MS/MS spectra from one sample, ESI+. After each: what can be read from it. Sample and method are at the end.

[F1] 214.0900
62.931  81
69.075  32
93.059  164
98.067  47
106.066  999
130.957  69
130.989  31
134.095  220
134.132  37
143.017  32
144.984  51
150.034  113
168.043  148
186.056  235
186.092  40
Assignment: Best ion formula, uncertain: C10H16NO2S+. This scan alone may not settle the call. Eluted at 13.9 min.

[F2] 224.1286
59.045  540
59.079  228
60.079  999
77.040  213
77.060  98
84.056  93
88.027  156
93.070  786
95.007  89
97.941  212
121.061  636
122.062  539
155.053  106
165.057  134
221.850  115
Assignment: Best ion formula, uncertain: C12H18NO3+. Some main peaks are unassigned, so the spectrum may be mixed. Eluted at 14.0 min.

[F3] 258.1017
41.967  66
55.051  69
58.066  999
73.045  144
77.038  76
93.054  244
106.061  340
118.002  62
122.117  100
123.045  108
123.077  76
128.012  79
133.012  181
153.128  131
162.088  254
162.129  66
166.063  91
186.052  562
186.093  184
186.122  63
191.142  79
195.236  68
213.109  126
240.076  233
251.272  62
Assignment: Low-mass fragments fit 153.128 C10H17O+. Eluted at 13.8 min.

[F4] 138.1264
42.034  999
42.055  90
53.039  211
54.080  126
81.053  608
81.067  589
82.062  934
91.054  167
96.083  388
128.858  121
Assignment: Low-mass fragments fit 53.039 C4H5+, 42.034 C2H4N+. Eluted at 13.8 min.

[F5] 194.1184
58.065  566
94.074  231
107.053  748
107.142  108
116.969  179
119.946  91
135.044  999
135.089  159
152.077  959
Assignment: Composition C11H16NO2+; not identified further. This scan alone may not settle the call. Some main peaks are unassigned, so the spectrum may be mixed. Eluted at 13.8 min.

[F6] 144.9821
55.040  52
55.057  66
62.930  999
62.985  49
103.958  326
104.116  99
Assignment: Reads as inorganic or metal-containing ion. Confidence 0.80. Eluted at 14.0 min.

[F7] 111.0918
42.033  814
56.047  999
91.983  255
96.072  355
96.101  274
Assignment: Composition C6H11N2+; not identified further. Some main peaks are unassigned, so the spectrum may be mixed. Eluted at 13.8 min.

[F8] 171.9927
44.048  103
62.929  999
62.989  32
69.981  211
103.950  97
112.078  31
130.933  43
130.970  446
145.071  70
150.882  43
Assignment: Reads as inorganic or metal-containing ion. This scan alone may not settle the call. Confidence 0.78. Eluted at 13.9 min.

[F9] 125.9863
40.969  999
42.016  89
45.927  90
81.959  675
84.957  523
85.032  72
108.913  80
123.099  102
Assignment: Reads as inorganic or metal-containing ion. Confidence 0.65. Eluted at 13.9 min.

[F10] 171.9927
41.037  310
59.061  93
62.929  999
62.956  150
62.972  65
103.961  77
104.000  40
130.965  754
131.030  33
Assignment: Reads as inorganic or metal-containing ion. Confidence 0.80. Eluted at 13.7 min.

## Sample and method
Source: Mus musculus
Study design: Stool and cecal contents from mice were compared across groups: germ free controls, mice humanized with microbiota from an alcoholic cirrhosis donor, and those also treated with Lactobacillus rhamnosus GG. The study asks how alcohol-associated microbiota and LGG affect gut metabolism.
This injection: method: Q-TOF positive mode, MS/MS, CSH column
Dataset: Metabolomics Workbench ST000321 - GNPS - Effects of LGG on current drinkers gut metabolism
Tags: Metabolomics Workbench, ST000321, Metabolomics
